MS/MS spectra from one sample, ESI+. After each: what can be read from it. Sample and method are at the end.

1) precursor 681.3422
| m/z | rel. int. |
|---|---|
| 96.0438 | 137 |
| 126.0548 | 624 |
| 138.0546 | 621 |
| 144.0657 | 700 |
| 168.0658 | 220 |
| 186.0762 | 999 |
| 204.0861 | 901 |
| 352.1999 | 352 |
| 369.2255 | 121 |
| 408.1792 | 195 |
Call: By mass alone: 168.0658 C8H10NO3+, 144.0657 C6H10NO3+, 138.0546 C7H8NO2+, 126.0548 C6H8NO2+. Retention time: 168 s.

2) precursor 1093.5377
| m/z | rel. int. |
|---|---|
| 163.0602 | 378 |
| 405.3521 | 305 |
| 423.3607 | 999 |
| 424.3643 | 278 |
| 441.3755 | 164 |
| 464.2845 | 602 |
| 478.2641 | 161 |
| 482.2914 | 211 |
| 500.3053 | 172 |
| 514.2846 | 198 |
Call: By mass alone: 163.0602 C6H11O5+. Possible markers: 163.0602 (hexose oxonium). Retention time: 273 s.

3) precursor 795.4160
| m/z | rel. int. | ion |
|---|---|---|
| 141.0185 | 220 | C6H5O4+ |
| 159.0296 | 236 | C6H7O5+ |
| 191.1788 | 999 | C14H23+ |
| 192.1831 | 198 |  |
| 203.1799 | 722 | C15H23+ |
| 204.1831 | 194 |  |
| 205.1944 | 152 | C15H25+ |
| 249.1839 | 350 | C16H25O2+ |
| 439.3600 | 692 |  |
| 440.3612 | 255 |  |
Call: Likely formula C41H62O15 ([M+H]+, ion C41H63O15+). Estimated probability 0.88. Retention time: 307 s.
Possible structures for C41H62O15 [M+H]+ (probability): Betavulgaroside IV, CC1(C)CCC2(C(=O)O)CCC3(C)C(=CCC4C5(C)CCC(OC6OC(C(=O)O)C(O)C(OC(OCC(=O)O)C(O)C(=O)O)C6O)C(C)(C)C5CCC43C)C2C1: 52%; none of these: 48%

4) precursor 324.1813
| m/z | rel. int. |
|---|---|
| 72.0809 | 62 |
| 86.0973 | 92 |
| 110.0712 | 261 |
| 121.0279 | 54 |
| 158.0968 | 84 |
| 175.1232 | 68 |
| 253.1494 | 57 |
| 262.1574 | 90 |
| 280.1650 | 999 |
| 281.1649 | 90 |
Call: By mass alone: 158.0968 C11H12N+, 110.0712 C5H8N3+, 72.0809 C4H10N+. Possible markers: 110.0712 (histidine immonium). Retention time: 162 s.

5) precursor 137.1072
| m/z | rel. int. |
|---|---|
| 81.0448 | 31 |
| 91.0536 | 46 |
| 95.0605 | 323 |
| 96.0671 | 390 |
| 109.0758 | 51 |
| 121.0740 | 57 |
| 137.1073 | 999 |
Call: Likely formula C8H12N2 ([M+H]+, ion C8H13N2+). Retention time: 42 s.

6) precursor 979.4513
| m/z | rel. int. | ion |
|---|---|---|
| 203.0174 | 171 |  |
| 361.0369 | 999 | C11H14NaO12+ |
| 362.0380 | 134 |  |
| 377.0317 | 253 | C11H14NaO13+ |
| 379.0493 | 97 |  |
| 440.3610 | 77 |  |
| 623.3868 | 99 |  |
| 641.4062 | 192 | C38H57O8+ |
| 977.4372 | 765 |  |
| 979.4541 | 874 | precursor |
Call: Likely Betavulgaroside III, CC1(C)CCC2(C(=O)OC3OC(CO)C(O)C(O)C3O)CCC3(C)C(=CCC4C5(C)CCC(OC6OC(C(=O)O)C(O)C(OC(OCC(=O)O)C(O)C(=O)O)C6O)C(C)(C)C5CCC43C)C2C1 or a close isomer (C47H72O20, [M+Na]+). Likely class: Prenol lipids. Estimated probability 0.74. Retention time: 307 s.
Possible structures for C47H72O20 [M+Na]+ (probability): Betavulgaroside III, CC1(C)CCC2(C(=O)OC3OC(CO)C(O)C(O)C3O)CCC3(C)C(=CCC4C5(C)CCC(OC6OC(C(=O)O)C(O)C(OC(OCC(=O)O)C(O)C(=O)O)C6O)C(C)(C)C5CCC43C)C2C1: 74%; none of these: 26%

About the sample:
Sample origin: Acinonyx jubatus
Mass spectrometer: maXis
Time: DAY 19
Method: C18 positive ESI maXis
Health: healthy
Material: feces
Project: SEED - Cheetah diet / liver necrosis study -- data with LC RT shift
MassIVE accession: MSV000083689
